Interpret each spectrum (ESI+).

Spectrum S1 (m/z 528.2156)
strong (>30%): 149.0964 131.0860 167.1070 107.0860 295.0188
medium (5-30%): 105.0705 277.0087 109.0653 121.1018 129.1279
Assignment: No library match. Formula: undetermined. Small ions: 131.0860 C10H11+, 129.1279 C8H17O+, 121.1018 C9H13+, 109.0653 C7H9O+, 107.0860 C8H11+, 105.0705 C8H9+. Eluted at 6.0 min.

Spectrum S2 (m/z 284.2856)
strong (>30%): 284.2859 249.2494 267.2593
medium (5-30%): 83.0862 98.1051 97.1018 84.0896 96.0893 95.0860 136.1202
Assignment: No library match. Formula: undetermined. Mass differences fit NH3 to 267.2593, H2O + NH3 to 249.2494. Small ions: 83.0862 C6H11+. Eluted at 6.0 min.

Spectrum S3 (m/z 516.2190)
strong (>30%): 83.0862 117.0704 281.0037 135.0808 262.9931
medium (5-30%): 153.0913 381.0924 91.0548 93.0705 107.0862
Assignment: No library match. Formula: undetermined. Small ions: 117.0704 C9H9+, 107.0862 C8H11+, 93.0705 C7H9+, 91.0548 C7H7+, 83.0862 C6H11+. Eluted at 6.5 min.

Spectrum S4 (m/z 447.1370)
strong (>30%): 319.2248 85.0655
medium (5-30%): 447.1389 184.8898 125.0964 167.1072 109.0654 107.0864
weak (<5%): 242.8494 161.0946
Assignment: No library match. Formula: undetermined. Small ions: 109.0654 C7H9O+, 107.0864 C8H11+, 85.0655 C5H9O+. Eluted at 6.8 min.

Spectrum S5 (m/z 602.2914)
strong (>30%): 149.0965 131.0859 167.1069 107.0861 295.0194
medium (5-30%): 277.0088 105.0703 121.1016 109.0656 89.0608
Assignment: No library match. Tentative formulas, best first: C29H49NO8PS+ (score 0.09, explains 100%). Small ions: 131.0859 C10H11+, 121.1016 C9H13+, 109.0656 C7H9O+, 107.0861 C8H11+, 105.0703 C8H9+, 89.0608 C4H9O2+. Eluted at 8.2 min.

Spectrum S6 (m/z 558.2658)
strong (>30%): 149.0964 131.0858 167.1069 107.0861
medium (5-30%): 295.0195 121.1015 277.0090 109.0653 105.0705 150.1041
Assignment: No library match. Formula: undetermined. Small ions: 131.0858 C10H11+, 121.1015 C9H13+, 109.0653 C7H9O+, 107.0861 C8H11+, 105.0705 C8H9+. Eluted at 8.5 min.

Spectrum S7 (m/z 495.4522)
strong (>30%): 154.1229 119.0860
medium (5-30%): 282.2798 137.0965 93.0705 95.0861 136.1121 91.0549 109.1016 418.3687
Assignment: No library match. Tentative formulas, best first: C30H59N2O3+ (score 0.79, explains 97%). If right, neutral C30H58N2O3, [M+H]+. Under C30H59N2O3+: assigned ions: 418.3687 C27H48NO2+, 282.2798 C18H36NO+, 154.1229 C9H16NO+, 137.0965 C9H13O+, 136.1121 C9H14N+, 119.0860 C9H11+, 109.1016 C8H13+, 95.0861 C7H11+, 93.0705 C7H9+, 91.0549 C7H7+. Eluted at 8.6 min.

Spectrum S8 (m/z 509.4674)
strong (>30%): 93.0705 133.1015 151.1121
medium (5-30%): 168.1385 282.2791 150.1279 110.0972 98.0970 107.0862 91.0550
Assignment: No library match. Tentative formulas, best first: C31H61N2O3+ (score 0.71, explains 91%). If right, neutral C31H60N2O3, [M+H]+. Under C31H61N2O3+: assigned ions: 168.1385 C10H18NO+, 151.1121 C10H15O+, 150.1279 C10H16N+, 133.1015 C10H13+, 110.0972 C7H12N+, 107.0862 C8H11+, 98.0970 C6H12N+, 93.0705 C7H9+, 91.0550 C7H7+. Eluted at 8.8 min.

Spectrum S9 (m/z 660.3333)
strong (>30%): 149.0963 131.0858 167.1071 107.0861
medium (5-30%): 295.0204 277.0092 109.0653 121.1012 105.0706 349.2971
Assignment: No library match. Tentative formulas, best first: C26H56NNaO14P+ (score 0.09, explains 94%). Small ions: 131.0858 C10H11+, 121.1012 C9H13+, 109.0653 C7H9O+, 107.0861 C8H11+, 105.0706 C8H9+. Eluted at 8.9 min.

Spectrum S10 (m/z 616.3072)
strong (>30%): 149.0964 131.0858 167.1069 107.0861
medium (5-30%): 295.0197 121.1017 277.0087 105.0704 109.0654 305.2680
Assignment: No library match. Formula: undetermined. Small ions: 131.0858 C10H11+, 121.1017 C9H13+, 109.0654 C7H9O+, 107.0861 C8H11+, 105.0704 C8H9+. Eluted at 9.3 min.

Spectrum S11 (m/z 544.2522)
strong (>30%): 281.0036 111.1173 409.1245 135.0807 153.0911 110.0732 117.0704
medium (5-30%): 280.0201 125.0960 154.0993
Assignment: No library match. Tentative formulas, best first: C22H43NO12P+ (score 0.22, explains 97%). Small ions: 117.0704 C9H9+, 111.1173 C8H15+. Eluted at 9.4 min.

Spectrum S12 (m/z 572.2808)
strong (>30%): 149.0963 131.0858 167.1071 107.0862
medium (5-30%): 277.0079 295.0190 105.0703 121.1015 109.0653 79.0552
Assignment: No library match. Tentative formulas, best first: C22H48NNaO12P+ (score 0.08, explains 100%). Small ions: 131.0858 C10H11+, 121.1015 C9H13+, 109.0653 C7H9O+, 107.0862 C8H11+, 105.0703 C8H9+, 79.0552 C6H7+. Eluted at 9.5 min.

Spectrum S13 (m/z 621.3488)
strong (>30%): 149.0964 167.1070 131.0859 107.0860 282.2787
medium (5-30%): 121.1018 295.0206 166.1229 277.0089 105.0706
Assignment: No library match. Formula: undetermined. Small ions: 131.0859 C10H11+, 121.1018 C9H13+, 107.0860 C8H11+, 105.0706 C8H9+. Eluted at 9.6 min.

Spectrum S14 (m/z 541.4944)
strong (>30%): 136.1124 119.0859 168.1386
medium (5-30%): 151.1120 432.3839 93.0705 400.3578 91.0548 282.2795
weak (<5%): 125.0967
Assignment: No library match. Tentative formulas, best first: C32H65N2O4+ (score 0.68, explains 89%). Under C32H65N2O4+: fragments: 282.2795 C18H36NO+, 168.1386 C10H18NO+, 151.1120 C10H15O+, 136.1124 C9H14N+, 125.0967 C8H13O+, 119.0859 C9H11+, 93.0705 C7H9+, 91.0548 C7H7+. Eluted at 9.9 min.

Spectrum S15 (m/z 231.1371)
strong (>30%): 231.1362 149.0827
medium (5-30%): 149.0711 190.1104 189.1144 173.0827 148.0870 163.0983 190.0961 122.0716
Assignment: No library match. Formula: undetermined. Small ions: 149.0827 C7H9N4+, 148.0870 C8H10N3+, 122.0716 C6H8N3+. Eluted at 12.9 min.

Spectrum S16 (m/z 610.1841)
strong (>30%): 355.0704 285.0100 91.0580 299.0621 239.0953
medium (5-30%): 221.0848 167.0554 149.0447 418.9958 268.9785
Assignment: Reads as siloxane background ion. Eluted at 13.3 min.

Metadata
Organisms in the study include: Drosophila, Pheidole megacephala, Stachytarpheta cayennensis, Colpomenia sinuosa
MS platform: Q Exactive
Preparation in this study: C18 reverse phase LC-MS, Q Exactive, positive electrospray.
Sample: method: C18 reverse phase, positive mode, Q Exactive; material: seawater dissolved organic matter; latitude and longitude as deposited: 21.64 N, 158.07 W; extract: methanol (100%)
Study: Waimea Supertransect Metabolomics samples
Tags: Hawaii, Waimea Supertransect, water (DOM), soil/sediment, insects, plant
